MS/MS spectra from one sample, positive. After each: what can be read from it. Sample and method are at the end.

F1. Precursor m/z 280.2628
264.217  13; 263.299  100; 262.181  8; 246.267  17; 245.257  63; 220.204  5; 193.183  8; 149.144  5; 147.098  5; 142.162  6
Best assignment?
The ion is C18H34NO+. A better scan would help confirm this. Some main peaks are unassigned, so the spectrum may be mixed. Elutes at 19.4 min.

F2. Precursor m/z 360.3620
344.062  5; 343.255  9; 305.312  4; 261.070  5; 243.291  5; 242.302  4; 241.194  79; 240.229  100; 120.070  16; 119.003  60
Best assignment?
The ion is C25H46N+. A better scan would help confirm this. Some main peaks are unassigned, so the spectrum may be mixed. Elutes at 17.4 min.

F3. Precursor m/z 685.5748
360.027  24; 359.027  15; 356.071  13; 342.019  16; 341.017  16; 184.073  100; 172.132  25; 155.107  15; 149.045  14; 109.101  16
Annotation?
Small ions: 155.107 C9H15O2+, 109.101 C8H13+. Elutes at 19.3 min.

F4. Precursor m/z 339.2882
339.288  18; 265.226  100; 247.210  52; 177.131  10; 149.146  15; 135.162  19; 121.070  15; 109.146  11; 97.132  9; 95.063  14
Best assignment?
The ion is C21H39O3+. A better scan would help confirm this. Some main peaks are unassigned, so the spectrum may be mixed. Elutes at 18.6 min.

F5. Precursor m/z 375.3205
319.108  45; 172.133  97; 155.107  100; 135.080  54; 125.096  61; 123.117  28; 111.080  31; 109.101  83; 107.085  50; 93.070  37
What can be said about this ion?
Small ions: 172.133 C9H18NO2+, 155.107 C9H15O2+, 135.080 C9H11O+, 123.117 C9H15+, 111.080 C7H11O+, 109.101 C8H13+, 107.085 C8H11+, 93.070 C7H9+. Tentative formulas, best first: C20H43N2O4+ (69% of fragment height). Elutes at 17.2 min.

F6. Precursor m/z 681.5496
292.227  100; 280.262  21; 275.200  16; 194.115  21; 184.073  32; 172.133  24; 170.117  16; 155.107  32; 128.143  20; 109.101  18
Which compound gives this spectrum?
Small ions: 172.133 C9H18NO2+, 170.117 C9H16NO2+, 155.107 C9H15O2+, 128.143 C8H18N+, 109.101 C8H13+. Elutes at 19.2 min.

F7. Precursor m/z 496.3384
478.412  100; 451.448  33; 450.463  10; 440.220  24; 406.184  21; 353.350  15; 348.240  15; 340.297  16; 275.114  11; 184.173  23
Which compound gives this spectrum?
Ion formula probably C24H51NO7P+. A better scan would help confirm this. Some main peaks are unassigned, so the spectrum may be mixed. Elutes at 18.6 min.

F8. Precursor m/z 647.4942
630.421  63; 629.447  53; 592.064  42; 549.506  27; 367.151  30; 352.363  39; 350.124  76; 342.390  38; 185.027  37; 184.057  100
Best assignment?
Ion formula probably C36H68N2NaO6+. A better scan would help confirm this. Elutes at 19.2 min.

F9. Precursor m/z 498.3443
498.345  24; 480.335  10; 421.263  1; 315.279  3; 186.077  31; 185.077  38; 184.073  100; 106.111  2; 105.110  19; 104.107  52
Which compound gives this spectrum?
Ion formula probably C24H51NO7P+. The selected precursor is its M+2 isotope peak. Elutes at 17.6 min.

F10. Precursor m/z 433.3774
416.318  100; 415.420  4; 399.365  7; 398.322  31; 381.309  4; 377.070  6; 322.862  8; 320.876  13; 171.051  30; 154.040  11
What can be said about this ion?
The ion is C27H49N2O2+. A better scan would help confirm this. Some main peaks are unassigned, so the spectrum may be mixed. Elutes at 19.6 min.

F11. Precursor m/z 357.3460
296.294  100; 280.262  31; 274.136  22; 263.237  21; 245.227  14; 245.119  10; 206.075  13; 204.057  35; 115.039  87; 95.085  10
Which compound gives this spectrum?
Ion formula probably C21H45N2O2+. Elutes at 19.2 min.

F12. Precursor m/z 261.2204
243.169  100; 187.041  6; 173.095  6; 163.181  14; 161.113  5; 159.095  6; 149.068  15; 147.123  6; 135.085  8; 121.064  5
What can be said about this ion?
The ion is C18H29O+. A better scan would help confirm this. Some main peaks are unassigned, so the spectrum may be mixed. Elutes at 17.4 min.

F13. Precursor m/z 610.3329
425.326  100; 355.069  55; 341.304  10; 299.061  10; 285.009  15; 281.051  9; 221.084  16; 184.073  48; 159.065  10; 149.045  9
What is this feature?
Likely siloxane background ion. Elutes at 19.4 min.

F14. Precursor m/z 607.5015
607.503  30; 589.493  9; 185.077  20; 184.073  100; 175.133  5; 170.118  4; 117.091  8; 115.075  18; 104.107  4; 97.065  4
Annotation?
Small ions: 117.091 C6H13O2+, 115.075 C6H11O2+. Elutes at 18.5 min.

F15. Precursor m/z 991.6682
599.462  34 (C33H63N2O7+); 510.349  7; 496.323  100; 478.346  15
Annotation?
The ion is C48H101N2O14P2+. A better scan would help confirm this. Elutes at 18.0 min.

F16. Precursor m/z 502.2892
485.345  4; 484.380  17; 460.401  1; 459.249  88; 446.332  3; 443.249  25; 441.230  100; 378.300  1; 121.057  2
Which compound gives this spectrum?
The ion is C23H46NNaO7P+. A better scan would help confirm this. Elutes at 19.4 min.

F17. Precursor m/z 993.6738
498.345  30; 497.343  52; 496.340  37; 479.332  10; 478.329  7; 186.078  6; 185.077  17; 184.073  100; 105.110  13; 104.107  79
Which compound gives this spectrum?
Ion formula probably C48H101N2O14P2+. The selected precursor is its M+2 isotope peak. Elutes at 17.9 min.

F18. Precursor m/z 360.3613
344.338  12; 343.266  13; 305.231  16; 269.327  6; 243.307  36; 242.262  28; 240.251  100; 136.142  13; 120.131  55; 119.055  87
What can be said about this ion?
Ion formula probably C25H46N+. Some main peaks are unassigned, so the spectrum may be mixed. Elutes at 18.4 min.

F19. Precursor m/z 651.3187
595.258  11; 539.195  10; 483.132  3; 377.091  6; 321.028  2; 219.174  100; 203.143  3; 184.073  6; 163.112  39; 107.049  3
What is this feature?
Neutral losses: C4H8 to 595.258. Tentative formulas, best first: C30H51O15+ (100% of fragment height). If right, neutral C30H50O15, [M+H]+. If C30H51O15+: main product ions: 595.258 C26H43O15+, 539.195 C22H35O15+, 377.091 C11H21O14+, 219.174 C15H23O+, 163.112 C11H15O+. Elutes at 19.0 min.

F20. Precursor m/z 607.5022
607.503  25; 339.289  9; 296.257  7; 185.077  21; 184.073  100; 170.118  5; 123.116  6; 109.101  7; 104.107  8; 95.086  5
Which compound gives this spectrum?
Small ions: 170.118 C9H16NO2+, 123.116 C9H15+, 109.101 C8H13+, 104.107 C5H14NO+, 95.086 C7H11+. Elutes at 17.4 min.

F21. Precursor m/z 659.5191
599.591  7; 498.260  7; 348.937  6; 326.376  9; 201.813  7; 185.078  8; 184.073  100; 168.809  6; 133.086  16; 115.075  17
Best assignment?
Small ions: 133.086 C6H13O3+, 115.075 C6H11O2+. Elutes at 17.3 min.

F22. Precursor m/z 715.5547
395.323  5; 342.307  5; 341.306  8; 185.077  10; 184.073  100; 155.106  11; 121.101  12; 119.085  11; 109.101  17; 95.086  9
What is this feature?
Small ions: 121.101 C9H13+, 119.085 C9H11+, 109.101 C8H13+, 95.086 C7H11+. Elutes at 18.8 min.

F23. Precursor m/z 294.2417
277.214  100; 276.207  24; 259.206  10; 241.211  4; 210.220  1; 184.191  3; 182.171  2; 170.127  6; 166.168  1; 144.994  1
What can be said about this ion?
Ion formula probably C18H32NO2+. Elutes at 17.5 min.

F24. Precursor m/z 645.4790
645.480  100 (C36H66N2NaO6+ (precursor)); 465.234  5; 348.215  10 (C18H31NNaO4+); 320.256  13 (C18H35NNaO2+); 318.240  13 (C18H33NNaO2+); 249.133  46 (C11H21O6+); 248.126  9 (C12H19NNaO3+); 220.131  75 (C11H19NNaO2+); 206.115  8 (C10H17NNaO2+); 194.115  35 (C9H17NNaO2+)
Annotation?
C36H66N2NaO6+; most likely C36H66N2O6 as [M+Na]+. No structure assigned. Elutes at 18.9 min.

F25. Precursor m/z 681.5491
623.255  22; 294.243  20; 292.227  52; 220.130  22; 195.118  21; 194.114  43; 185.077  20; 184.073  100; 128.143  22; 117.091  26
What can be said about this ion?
Small ions: 128.143 C8H18N+. Elutes at 18.2 min.

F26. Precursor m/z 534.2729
433.153  100 (C28H21N2O3+); 377.091  34 (C24H13N2O3+); 335.177  15 (C21H23N2O2+); 321.028  9; 279.114  12; 271.206  6 (C19H27O+); 244.998  2; 243.175  1; 223.052  3; 215.143  3
What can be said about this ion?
Ion formula probably C34H36N3O3+. A better scan would help confirm this. Elutes at 19.7 min.

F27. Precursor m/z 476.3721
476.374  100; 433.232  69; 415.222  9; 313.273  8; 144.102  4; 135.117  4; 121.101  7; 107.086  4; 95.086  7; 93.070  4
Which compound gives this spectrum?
Ion formula probably C29H50NO4+. Elutes at 18.3 min.

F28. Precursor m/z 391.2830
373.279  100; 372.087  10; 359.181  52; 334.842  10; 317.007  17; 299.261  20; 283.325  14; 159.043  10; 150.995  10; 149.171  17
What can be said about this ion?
Ion formula probably C24H39O4+. Some main peaks are unassigned, so the spectrum may be mixed. Elutes at 18.2 min.

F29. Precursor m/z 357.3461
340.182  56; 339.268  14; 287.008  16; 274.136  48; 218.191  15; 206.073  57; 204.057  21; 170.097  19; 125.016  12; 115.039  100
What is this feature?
Small ions: 115.039 C5H7O3+. Elutes at 18.2 min.

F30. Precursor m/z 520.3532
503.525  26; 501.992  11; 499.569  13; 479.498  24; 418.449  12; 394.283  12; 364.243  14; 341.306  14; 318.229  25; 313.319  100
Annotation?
Ion formula probably C30H51NO4P+. A better scan would help confirm this. Elutes at 18.9 min.

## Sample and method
Source: Mus musculus
Instrument: LTQ Orbitrap Velos
Sample: treatment: West Nile virus E218A mutant; material: brain cortex; extract: MPLEx chloroform/methanol, lipid phase; strain: C57BL/6J; time: 6 days; method: LC-MS/MS lipidomics, positive mode, C18 150 mm
Dataset: Mouse cortex lipidome response to West Nile Virus
Tags: omics, lipidomics, WNV
MassIVE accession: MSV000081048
